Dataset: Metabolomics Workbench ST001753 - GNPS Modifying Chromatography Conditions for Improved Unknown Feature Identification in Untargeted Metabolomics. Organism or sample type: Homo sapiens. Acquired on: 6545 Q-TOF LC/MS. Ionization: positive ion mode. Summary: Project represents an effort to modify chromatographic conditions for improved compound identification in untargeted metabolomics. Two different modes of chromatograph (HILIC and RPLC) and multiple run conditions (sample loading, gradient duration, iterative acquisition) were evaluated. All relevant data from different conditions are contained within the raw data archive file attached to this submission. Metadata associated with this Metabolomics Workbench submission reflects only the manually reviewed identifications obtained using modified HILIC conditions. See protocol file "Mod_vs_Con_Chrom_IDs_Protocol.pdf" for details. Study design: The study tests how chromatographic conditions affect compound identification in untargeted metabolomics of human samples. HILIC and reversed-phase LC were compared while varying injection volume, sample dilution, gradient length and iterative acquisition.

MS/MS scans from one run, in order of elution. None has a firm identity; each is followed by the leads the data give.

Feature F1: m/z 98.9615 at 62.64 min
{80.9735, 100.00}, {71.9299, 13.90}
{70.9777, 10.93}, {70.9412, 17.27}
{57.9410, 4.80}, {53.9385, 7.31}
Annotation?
Likely inorganic or metal-containing ion. Estimated probability 0.80.

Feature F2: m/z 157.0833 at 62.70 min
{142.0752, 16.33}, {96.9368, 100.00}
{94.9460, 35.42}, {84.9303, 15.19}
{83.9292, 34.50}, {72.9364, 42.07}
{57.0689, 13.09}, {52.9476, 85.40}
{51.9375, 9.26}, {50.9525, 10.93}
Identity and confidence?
Likely inorganic or metal-containing ion. Estimated probability 0.80.

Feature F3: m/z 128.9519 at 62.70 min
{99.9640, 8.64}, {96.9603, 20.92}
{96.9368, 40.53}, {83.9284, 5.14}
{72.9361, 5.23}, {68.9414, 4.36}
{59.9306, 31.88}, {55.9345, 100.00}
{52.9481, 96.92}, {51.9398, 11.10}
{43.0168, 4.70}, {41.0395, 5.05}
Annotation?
Likely inorganic or metal-containing ion. Estimated probability 0.80.

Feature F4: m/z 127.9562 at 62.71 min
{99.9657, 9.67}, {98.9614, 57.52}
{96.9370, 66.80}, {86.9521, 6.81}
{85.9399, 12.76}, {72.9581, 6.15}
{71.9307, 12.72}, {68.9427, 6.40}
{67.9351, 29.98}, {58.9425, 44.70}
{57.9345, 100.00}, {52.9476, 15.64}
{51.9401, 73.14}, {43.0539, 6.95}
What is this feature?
Likely inorganic or metal-containing ion. Estimated probability 0.80.

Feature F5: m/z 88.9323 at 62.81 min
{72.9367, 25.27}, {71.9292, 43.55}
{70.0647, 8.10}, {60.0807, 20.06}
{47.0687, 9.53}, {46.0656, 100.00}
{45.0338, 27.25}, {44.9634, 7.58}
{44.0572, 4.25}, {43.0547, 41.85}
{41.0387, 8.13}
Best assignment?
Likely iron adduct ion: FeHO2+. Estimated probability 0.97.

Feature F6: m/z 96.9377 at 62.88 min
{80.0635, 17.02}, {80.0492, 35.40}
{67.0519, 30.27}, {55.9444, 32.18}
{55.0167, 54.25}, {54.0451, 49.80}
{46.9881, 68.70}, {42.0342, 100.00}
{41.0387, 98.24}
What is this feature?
Likely inorganic or metal-containing ion. A better scan would help confirm this. Estimated probability 0.77.

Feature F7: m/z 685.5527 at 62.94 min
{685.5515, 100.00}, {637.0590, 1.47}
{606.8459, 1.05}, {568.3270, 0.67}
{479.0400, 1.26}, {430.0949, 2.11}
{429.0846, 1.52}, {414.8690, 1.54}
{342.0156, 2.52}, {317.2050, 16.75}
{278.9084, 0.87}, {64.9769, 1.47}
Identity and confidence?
Ranked ion formulas (unconfirmed): C40H78O6P+ (score 0.14, explains 37%).

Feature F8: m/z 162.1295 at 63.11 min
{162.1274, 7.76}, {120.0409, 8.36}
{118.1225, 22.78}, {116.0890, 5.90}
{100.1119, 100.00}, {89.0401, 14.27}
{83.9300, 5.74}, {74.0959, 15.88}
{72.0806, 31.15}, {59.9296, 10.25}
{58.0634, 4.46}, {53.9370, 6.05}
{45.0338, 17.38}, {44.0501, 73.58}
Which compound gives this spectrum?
By mass alone: 100.1119 C6H14N+, 74.0959 C4H12N+, 72.0806 C4H10N+, 44.0501 C2H6N+.

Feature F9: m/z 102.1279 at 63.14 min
{102.1273, 46.75} C6H16N+ precursor, {74.0965, 53.08} C4H12N+ (C2H4 lost)
{72.0808, 18.93} C4H10N+ (C2H6 lost), {58.0658, 100.00} C3H8N+ (C3H8 lost)
{57.0700, 7.26} C4H9+ (C2H7N lost), {46.0655, 67.77} C2H8N+ (C4H8 lost)
{46.0297, 12.05}, {44.0494, 11.48} C2H6N+ (C4H10 lost)
{41.0387, 8.80} C3H5+ (C3H11N lost)
Best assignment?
Tentatively Triethylamine, CCN(CC)CC or a related isomer (C6H15N, [M+H]+). Class: Organonitrogen compounds. Estimated probability 0.50.
Ranked candidates for C6H15N [M+H]+: Triethylamine, CCN(CC)CC, p=0.47 | other, p=0.53

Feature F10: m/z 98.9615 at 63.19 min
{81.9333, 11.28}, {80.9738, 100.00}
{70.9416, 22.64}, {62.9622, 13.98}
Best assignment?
Likely inorganic or metal-containing ion. Estimated probability 0.80.

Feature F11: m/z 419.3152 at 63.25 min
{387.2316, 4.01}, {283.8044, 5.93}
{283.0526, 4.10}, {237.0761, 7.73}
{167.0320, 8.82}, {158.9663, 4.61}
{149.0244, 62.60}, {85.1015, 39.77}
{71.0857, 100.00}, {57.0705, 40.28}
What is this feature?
Ranked ion formulas (unconfirmed): C26H43O4+ (score 0.80, explains 54%). The first would be C26H42O4 as [M+H]+. If C26H43O4+: peaks explained: 149.0244 C8H5O3+, 85.1015 C6H13+, 71.0857 C5H11+, 57.0705 C4H9+. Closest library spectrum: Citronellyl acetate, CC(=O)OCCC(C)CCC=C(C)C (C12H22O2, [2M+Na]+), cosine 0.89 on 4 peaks; too weak to name it.

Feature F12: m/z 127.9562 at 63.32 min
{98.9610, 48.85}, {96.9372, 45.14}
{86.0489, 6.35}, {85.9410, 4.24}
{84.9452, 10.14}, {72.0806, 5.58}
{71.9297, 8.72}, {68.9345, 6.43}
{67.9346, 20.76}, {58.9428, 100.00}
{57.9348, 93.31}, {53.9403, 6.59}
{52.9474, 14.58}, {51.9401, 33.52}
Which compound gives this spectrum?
Likely inorganic or metal-containing ion. Estimated probability 0.80.

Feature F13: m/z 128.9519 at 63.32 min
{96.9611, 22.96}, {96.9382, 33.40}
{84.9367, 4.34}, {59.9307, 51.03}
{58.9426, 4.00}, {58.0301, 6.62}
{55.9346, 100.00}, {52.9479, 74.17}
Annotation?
Likely inorganic or metal-containing ion. Estimated probability 0.80.

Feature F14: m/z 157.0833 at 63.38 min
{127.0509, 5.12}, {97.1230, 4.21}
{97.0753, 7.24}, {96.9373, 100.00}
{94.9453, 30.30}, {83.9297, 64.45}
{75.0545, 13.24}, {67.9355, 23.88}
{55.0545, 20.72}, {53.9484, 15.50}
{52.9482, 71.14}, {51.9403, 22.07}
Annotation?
Likely inorganic or metal-containing ion. Estimated probability 0.80.

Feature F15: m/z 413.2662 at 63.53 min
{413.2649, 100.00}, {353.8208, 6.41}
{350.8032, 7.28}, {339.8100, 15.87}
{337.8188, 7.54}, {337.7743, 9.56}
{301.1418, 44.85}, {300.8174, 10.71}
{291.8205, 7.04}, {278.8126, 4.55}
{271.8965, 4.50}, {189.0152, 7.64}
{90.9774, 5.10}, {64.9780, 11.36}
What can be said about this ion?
Tentatively Diisooctyl phthalate, CC(C)CCCCCOC(=O)c1ccccc1C(=O)OCCCCCC(C)C or a related isomer (C24H38O4, [M+Na]+).

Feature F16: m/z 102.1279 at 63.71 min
{102.1274, 73.78} C6H16N+ precursor, {87.0694, 4.14}
{74.0966, 66.80} C4H12N+ (C2H4 lost), {72.0808, 21.86} C4H10N+ (C2H6 lost)
{58.0654, 100.00} C3H8N+ (C3H8 lost), {57.0700, 12.09} C4H9+ (C2H7N lost)
{46.0653, 41.55} C2H8N+ (C4H8 lost), {44.0497, 17.99} C2H6N+ (C4H10 lost)
{41.0387, 6.25} C3H5+ (C3H11N lost)
Identity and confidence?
Tentatively Triethylamine, CCN(CC)CC or a related isomer (C6H15N, [M+H]+). Class: Organonitrogen compounds. Estimated probability 0.50.
Ranked candidates for C6H15N [M+H]+: Triethylamine, CCN(CC)CC, p=0.48 | other, p=0.52

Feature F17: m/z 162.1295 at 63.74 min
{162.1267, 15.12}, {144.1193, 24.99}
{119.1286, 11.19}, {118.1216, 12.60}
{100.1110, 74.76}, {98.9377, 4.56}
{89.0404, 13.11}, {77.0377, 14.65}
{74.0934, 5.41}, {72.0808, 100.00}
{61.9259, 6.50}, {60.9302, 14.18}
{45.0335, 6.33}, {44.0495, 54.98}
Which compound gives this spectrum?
Precursor loses H2O to 144.1193. By mass alone: 100.1110 C6H14N+, 72.0808 C4H10N+, 44.0495 C2H6N+.

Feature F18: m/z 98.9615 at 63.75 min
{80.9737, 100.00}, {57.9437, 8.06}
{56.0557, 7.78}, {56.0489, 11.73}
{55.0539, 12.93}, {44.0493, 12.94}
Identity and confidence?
Likely inorganic or metal-containing ion. Estimated probability 0.80.

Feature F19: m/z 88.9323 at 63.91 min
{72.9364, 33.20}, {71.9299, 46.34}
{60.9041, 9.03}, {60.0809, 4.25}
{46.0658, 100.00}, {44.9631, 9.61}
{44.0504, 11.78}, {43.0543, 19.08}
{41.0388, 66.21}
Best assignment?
Likely iron adduct ion: FeHO2+. Estimated probability 0.97.

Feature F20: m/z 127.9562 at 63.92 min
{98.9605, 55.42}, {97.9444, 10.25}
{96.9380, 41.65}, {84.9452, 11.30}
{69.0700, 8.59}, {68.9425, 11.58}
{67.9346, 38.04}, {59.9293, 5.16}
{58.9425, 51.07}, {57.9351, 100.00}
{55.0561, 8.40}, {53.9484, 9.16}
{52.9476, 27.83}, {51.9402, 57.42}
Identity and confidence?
Likely inorganic or metal-containing ion. Estimated probability 0.80.

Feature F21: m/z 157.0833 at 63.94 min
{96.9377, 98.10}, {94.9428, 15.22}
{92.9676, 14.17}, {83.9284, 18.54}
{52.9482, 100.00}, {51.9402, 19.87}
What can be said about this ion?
Likely inorganic or metal-containing ion. Estimated probability 0.80.

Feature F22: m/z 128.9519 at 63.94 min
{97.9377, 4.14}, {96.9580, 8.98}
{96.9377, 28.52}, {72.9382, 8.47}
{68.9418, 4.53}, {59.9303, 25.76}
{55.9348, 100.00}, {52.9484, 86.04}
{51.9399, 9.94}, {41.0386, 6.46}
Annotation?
Likely inorganic or metal-containing ion. Estimated probability 0.80.

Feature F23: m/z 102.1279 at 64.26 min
{102.1279, 66.75} C6H16N+ precursor, {74.0967, 65.87} C4H12N+ (C2H4 lost)
{74.0597, 5.00}, {72.0814, 8.29} C4H10N+ (C2H6 lost)
{58.0656, 100.00} C3H8N+ (C3H8 lost), {57.0697, 9.10} C4H9+ (C2H7N lost)
{46.0655, 46.85} C2H8N+ (C4H8 lost), {44.0500, 17.60} C2H6N+ (C4H10 lost)
{41.0390, 5.96} C3H5+ (C3H11N lost)
What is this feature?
Tentatively Triethylamine, CCN(CC)CC or a related isomer (C6H15N, [M+H]+). Class: Organonitrogen compounds. Estimated probability 0.50.
Ranked candidates for C6H15N [M+H]+: Triethylamine, CCN(CC)CC, p=0.47 | other, p=0.53

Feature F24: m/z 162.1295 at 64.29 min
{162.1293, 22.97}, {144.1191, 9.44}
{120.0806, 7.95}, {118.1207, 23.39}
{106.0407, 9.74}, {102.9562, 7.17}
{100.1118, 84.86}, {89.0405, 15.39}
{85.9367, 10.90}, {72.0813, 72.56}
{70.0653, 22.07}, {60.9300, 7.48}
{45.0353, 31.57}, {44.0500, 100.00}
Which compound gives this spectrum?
By mass alone: 120.0806 C8H10N+, 100.1118 C6H14N+, 70.0653 C4H8N+, 44.0500 C2H6N+. Commonly read as 70.0653 (proline immonium), though other structures fit.

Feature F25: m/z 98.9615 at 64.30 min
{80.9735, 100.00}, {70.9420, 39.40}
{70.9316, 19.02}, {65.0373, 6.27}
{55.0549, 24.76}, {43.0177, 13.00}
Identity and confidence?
Likely inorganic or metal-containing ion. Estimated probability 0.80.

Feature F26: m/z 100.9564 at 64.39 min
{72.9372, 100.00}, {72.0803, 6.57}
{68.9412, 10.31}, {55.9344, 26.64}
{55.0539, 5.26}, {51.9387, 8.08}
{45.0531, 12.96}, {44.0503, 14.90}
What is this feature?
Likely inorganic or metal-containing ion. Estimated probability 0.80.

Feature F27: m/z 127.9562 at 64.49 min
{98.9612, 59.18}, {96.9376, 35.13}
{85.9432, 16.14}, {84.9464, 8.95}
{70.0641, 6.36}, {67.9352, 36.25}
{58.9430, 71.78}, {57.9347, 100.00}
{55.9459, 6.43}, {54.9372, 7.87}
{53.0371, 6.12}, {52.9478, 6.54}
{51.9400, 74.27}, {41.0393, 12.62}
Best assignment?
Likely inorganic or metal-containing ion. Estimated probability 0.80.

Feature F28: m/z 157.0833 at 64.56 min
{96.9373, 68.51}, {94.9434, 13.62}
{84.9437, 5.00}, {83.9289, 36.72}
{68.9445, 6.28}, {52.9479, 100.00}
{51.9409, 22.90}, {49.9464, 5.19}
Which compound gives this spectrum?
Likely inorganic or metal-containing ion. Estimated probability 0.80.

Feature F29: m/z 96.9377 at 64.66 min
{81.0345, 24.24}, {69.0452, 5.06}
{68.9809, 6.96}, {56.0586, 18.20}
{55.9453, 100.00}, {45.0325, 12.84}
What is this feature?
Unknown.
